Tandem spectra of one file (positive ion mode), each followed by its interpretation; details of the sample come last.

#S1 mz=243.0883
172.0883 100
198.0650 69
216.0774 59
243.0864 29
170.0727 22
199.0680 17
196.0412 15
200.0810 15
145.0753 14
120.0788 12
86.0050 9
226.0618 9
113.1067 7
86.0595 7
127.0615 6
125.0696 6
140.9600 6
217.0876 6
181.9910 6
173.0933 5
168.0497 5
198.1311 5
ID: Ion formula C12H11N4O2+; adduct and structure open. A better scan would help confirm this. RT 3.0 min.

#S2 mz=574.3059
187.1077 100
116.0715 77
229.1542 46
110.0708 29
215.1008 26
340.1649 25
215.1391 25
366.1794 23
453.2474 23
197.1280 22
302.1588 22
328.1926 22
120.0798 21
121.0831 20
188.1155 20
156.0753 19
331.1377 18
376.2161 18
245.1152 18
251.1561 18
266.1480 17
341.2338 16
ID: Tentative formulas, best first: C30H37FN9O2+ (score 0.88, explains 100%). If right, neutral C30H36FN9O2, [M+H]+. If C30H37FN9O2+: fragment formulas: 376.2161 C19H27FN5O2+, 328.1926 C18H23FN5+, 251.1561 C14H20FN2O+, 188.1155 C6H14N5O2+, 116.0715 C5H10NO2+, 110.0708 C5H8N3+. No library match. RT 3.0 min.

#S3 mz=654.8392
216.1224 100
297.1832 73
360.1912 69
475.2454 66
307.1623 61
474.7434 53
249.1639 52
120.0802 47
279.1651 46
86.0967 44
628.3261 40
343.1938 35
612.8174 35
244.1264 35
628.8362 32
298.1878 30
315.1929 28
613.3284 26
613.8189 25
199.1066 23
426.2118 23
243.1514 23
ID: Small ions: 120.0802 C8H10N+, 86.0967 C5H12N+. No confident formula. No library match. RT 3.0 min.

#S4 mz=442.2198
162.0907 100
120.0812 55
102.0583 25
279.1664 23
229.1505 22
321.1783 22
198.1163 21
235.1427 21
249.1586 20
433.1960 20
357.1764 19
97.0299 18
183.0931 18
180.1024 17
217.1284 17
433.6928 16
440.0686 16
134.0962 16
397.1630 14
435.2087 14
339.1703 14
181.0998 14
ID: Precursor loses C2H7N to 397.1630. Small ions: 134.0962 C9H12N+, 120.0812 C8H10N+. No confident formula. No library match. RT 3.0 min.

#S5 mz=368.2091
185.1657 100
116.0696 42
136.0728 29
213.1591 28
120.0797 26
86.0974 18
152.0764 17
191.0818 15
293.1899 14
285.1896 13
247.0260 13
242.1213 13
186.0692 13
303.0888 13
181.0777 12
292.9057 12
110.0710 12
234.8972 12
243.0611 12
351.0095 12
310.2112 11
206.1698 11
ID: Small ions: 110.0710 C5H8N3+, 86.0974 C5H12N+. No confident formula. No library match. RT 3.0 min.

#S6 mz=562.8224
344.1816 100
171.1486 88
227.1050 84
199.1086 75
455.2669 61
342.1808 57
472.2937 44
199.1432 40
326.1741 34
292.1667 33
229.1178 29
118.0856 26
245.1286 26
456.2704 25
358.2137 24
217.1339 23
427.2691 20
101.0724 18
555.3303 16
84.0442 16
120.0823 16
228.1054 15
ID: Small ions: 118.0856 C5H12NO2+, 84.0442 C4H6NO+. No confident formula. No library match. RT 3.1 min.

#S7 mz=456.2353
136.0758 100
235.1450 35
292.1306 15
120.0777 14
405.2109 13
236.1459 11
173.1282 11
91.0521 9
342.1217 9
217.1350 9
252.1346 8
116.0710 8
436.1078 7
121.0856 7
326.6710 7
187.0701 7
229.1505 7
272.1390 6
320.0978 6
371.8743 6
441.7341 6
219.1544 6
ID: Small ions: 121.0856 C5H13O3+, 116.0710 C5H10NO2+. No confident formula. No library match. RT 3.1 min.

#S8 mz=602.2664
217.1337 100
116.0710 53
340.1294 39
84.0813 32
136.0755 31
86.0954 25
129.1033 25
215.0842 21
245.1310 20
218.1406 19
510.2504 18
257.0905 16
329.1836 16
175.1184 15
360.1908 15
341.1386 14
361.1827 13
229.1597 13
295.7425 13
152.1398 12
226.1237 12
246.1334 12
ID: C29H40N5O7S+; most likely C29H39N5O7S as [M+H]+. No structure assigned. A better scan would help confirm this. RT 3.2 min.
Ranked candidates for C29H39N5O7S [M+H]+: 0.18 CSCCC(NC(=O)C1CCC(=O)N1)C(=O)N1CCCC1C(=O)NC(Cc1ccccc1)C(=O)N1CCCC1C(=O)O (in silico) | 0.82 other
Peaks: 84.0813 C5H10N+ | 116.0710 C5H10NO2+ | 129.1033 C6H13N2O+ | 136.0755 C8H10NO+ | 175.1184 C6H15N4O2+ | 215.0842 C9H15N2O2S+ | 217.1337 C13H17N2O+ | 218.1406 C11H16N5+ | 226.1237 C15H16NO+ | 229.1597 C16H21O+ | 246.1334 C11H20NO5+ | 257.0905 C6H17N4O5S+ | 361.1827 C21H29O3S+

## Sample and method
Source given for the study: multiple bacteria species
Instrument: maXis
Run details: medium: reinforced clostridial medium with bile salts; time: 72 h anaerobic incubation; extract: methanol; material: bacterial culture; method: polar C18 reverse phase, positive ESI, maXis Q-ToF; strain: Clostridiales bacterium 4_1_37FAA
Dataset: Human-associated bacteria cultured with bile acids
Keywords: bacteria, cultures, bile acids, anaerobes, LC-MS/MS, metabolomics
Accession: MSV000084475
